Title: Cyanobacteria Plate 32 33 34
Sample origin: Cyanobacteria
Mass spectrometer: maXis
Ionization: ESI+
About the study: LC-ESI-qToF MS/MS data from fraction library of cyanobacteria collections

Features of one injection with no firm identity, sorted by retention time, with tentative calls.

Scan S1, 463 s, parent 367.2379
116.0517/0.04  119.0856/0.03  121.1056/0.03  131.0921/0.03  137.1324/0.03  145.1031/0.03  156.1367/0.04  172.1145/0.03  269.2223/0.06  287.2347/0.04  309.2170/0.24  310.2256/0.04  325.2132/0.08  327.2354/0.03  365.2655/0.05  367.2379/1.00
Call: Fragments with one fitting formula: 137.1324 C10H17+, 119.0856 C9H11+.

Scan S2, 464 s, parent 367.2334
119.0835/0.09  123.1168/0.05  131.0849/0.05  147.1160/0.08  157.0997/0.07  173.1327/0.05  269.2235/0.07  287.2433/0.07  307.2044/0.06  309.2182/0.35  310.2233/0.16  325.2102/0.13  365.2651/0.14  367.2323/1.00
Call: Fragments with one fitting formula: 173.1327 C13H17+, 131.0849 C10H11+, 123.1168 C9H15+.

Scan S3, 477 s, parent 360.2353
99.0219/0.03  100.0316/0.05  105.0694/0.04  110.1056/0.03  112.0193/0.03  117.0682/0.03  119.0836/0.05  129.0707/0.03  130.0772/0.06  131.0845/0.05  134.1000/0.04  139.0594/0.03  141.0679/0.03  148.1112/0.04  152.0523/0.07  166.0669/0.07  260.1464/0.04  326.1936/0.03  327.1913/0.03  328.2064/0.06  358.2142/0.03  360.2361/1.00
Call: Ion formula probably C22H34NOS+.
Structure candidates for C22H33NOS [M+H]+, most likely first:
Curacin D, C=CCC(CCC=CC=CCCC=CC1CSC(C2CC2C)=N1)OC, p=38%
C=CCC(CCC(C)=CC=CCCC=CC1CSC(C2CC2)=N1)OC, p=12%
none of these, p=50%
Peak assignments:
m/z 360.2361 precursor
m/z 326.1936 C21H28NS+ (CH6O lost)
m/z 260.1464 C16H22NS+ (C6H12O lost)
m/z 148.1112 C10H14N+
m/z 134.1000 C6H16NS+
m/z 131.0845 C10H11+
m/z 130.0772 C10H10+•
m/z 129.0707 C10H9+
m/z 105.0694 C8H9+

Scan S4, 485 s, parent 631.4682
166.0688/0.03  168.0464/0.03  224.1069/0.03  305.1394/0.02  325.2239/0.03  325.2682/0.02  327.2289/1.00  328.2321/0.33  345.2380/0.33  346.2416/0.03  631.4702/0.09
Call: Ion formula probably C40H64NaO4+.
Peak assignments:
m/z 631.4702 precursor
m/z 345.2380 C20H34NaO3+
m/z 327.2289 C20H32NaO2+

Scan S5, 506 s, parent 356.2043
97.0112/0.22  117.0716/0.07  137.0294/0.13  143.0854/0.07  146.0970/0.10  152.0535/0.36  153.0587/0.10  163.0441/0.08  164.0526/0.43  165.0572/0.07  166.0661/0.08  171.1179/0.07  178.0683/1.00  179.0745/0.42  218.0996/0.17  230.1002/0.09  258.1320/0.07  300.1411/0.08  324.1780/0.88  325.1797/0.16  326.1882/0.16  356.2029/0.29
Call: Ion formula probably C22H30NOS+.
Peak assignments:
m/z 356.2029 precursor
m/z 324.1780 C21H26NS+ (CH4O lost)
m/z 300.1411 C18H22NOS+ (C4H8 lost)
m/z 258.1320 C16H20NS+ (C6H10O lost)
m/z 230.1002 C14H16NS+ (C8H14O lost)
m/z 218.0996 C13H16NS+ (C9H14O lost)
m/z 171.1179 C13H15+ (C9H15NOS lost)
m/z 164.0526 C9H10NS+ (C13H20O lost)
m/z 146.0970 C10H12N+
m/z 143.0854 C11H11+
m/z 137.0294 C7H7NS+•
m/z 97.0112 C5H5S+

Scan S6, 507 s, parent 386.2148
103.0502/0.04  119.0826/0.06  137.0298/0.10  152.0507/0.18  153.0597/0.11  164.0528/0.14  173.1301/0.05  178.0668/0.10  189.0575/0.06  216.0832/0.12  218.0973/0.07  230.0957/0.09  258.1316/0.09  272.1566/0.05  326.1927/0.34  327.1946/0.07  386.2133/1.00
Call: Ion formula probably C23H32NO2S+.
Structure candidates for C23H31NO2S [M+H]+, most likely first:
CC(=O)OC1CCC2C3CC=C4c5sc(C)nc5CCC4(C)C3CCC12C, p=35%
none of these, p=65%
Peak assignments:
m/z 386.2133 precursor
m/z 326.1927 C21H28NS+ (C2H4O2 lost)
m/z 272.1566 C21H20+•
m/z 258.1316 C16H20NS+ (C7H12O2 lost)
m/z 216.0832 C13H14NS+ (C10H18O2 lost)
m/z 164.0528 C9H10NS+
m/z 137.0298 C7H7NS+•

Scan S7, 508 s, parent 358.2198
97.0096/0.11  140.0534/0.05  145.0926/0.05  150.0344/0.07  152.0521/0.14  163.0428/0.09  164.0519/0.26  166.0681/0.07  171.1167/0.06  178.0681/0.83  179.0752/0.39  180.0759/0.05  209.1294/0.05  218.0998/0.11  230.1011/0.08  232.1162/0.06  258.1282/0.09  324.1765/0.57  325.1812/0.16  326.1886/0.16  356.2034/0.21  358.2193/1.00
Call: Ion formula probably C22H32NOS+.
Structure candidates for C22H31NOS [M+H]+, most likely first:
C=CCC(CCC=CC=CCCC=Cc1csc(C2CC2C)n1)OC (in silico), p=12%
none of these, p=88%
Peak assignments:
m/z 358.2193 precursor
m/z 324.1765 C21H26NS+ (CH6O lost)
m/z 232.1162 C14H18NS+ (C8H14O lost)
m/z 230.1011 C14H16NS+ (C8H16O lost)
m/z 218.0998 C13H16NS+ (C9H16O lost)
m/z 179.0752 C10H13NS+•
m/z 171.1167 C13H15+ (C9H17NOS lost)
m/z 164.0519 C9H10NS+ (C13H22O lost)
m/z 97.0096 C5H5S+

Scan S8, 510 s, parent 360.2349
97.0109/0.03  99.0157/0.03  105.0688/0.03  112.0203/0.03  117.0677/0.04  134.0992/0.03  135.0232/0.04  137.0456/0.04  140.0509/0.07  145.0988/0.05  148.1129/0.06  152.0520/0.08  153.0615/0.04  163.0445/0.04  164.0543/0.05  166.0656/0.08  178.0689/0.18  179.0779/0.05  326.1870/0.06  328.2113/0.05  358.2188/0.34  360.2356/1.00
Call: Ion C22H34NOS+, likely [M+H]+ of C22H33NOS; structure open.

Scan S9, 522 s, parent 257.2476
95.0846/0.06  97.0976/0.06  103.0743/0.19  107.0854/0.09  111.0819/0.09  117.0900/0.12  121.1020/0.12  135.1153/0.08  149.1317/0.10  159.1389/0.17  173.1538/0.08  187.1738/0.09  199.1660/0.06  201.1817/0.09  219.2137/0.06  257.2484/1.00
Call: Ion C16H33O2+, likely [M+H]+ of C16H32O2; structure open.
Structure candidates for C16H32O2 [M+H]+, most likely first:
Methyl pentadecanoate, CCCCCCCCCCCCCCC(=O)OC, p=27%
Palmitic acid, CCCCCCCCCCCCCCCC(=O)O, p=18%
none of these, p=55%
Peak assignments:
m/z 257.2484 precursor
m/z 173.1538 C10H21O2+ (C6H12 lost)
m/z 159.1389 C9H19O2+ (C7H14 lost)
m/z 121.1020 C9H13+ (C7H20O2 lost)
m/z 117.0900 C6H13O2+ (C10H20 lost)
m/z 107.0854 C8H11+ (C8H22O2 lost)
m/z 103.0743 C5H11O2+ (C11H22 lost)
m/z 95.0846 C7H11+ (C9H22O2 lost)

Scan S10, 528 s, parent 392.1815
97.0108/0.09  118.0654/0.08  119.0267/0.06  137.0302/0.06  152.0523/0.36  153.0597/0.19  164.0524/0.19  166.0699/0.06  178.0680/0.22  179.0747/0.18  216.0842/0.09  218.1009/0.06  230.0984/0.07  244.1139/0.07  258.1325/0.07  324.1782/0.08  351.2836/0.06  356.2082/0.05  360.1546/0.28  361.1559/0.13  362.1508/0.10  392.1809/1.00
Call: Mass differences fit CH4O to 360.1546. Fragments with one fitting formula: 118.0654 C8H8N+.

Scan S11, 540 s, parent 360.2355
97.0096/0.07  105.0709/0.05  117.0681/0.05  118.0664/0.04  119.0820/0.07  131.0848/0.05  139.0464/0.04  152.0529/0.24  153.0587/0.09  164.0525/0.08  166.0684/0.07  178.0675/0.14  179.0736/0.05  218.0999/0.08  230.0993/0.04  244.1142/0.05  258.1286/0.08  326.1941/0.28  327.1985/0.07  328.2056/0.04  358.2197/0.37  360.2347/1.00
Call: Ion C22H34NOS+, likely [M+H]+ of C22H33NOS; structure open.
Structure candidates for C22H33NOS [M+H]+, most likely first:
Curacin D, C=CCC(CCC=CC=CCCC=CC1CSC(C2CC2C)=N1)OC, p=15%
C=CCC(CCC(C)=CC=CCCC=CC1CSC(C2CC2)=N1)OC, p=5%
none of these, p=80%
Peak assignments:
m/z 360.2347 precursor
m/z 326.1941 C21H28NS+ (CH6O lost)
m/z 244.1142 C15H18NS+ (C7H16O lost)
m/z 230.0993 C14H16NS+ (C8H18O lost)
m/z 218.0999 C13H16NS+ (C9H18O lost)
m/z 164.0525 C9H10NS+ (C13H24O lost)
m/z 131.0848 C10H11+
m/z 105.0709 C8H9+
m/z 97.0096 C5H5S+

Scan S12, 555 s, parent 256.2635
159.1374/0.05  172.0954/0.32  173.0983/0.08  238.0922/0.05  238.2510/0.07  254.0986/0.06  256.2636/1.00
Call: Ion formula probably C16H34NO+.

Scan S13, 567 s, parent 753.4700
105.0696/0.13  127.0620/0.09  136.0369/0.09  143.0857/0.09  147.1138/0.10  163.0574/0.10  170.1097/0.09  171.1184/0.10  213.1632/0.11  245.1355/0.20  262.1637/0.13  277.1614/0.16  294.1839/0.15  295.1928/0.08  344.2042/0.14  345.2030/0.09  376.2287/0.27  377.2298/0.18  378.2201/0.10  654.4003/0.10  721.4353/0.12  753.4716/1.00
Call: Fragments with one fitting formula: 143.0857 C11H11+, 105.0696 C8H9+.

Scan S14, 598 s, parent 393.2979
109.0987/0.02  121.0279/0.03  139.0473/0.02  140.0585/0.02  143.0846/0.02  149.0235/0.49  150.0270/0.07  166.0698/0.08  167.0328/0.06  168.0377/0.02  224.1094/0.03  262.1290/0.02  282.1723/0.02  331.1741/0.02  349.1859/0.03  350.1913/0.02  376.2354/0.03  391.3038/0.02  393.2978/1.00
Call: Composition C22H42NaO4+; not identified further. Another ion of the same compound would help confirm this.

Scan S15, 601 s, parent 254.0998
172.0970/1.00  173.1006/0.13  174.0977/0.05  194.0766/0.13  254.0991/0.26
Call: [M+Na]+ of C10H17NO5; a weak lead is 2-[acetyl(2-acetyloxyethyl)amino]ethyl acetate, CC(=O)OCCN(CCOC(C)=O)C(C)=O or something close to it. Likely class: Carboxylic acids and derivatives.
Structure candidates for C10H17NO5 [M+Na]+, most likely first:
2-[acetyl(2-acetyloxyethyl)amino]ethyl acetate, CC(=O)OCCN(CCOC(C)=O)C(C)=O, p=28%
none of these, p=72%
Peak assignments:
m/z 254.0991 precursor
m/z 172.0970 C8H14NO3+ (C2H3NaO2 lost)

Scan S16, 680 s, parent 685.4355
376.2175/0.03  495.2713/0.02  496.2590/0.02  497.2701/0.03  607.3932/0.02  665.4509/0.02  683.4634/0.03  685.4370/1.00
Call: Ion formula probably C42H63NaO4P+. Another ion of the same compound would help confirm this.

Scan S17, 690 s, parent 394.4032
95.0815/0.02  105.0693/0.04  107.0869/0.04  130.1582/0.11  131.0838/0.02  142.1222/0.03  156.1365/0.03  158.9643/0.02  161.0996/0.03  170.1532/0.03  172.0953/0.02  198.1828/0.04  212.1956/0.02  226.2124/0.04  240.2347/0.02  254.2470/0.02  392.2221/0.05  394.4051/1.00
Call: Ion C26H52NO+, likely [M+H]+ of C26H51NO; structure open.
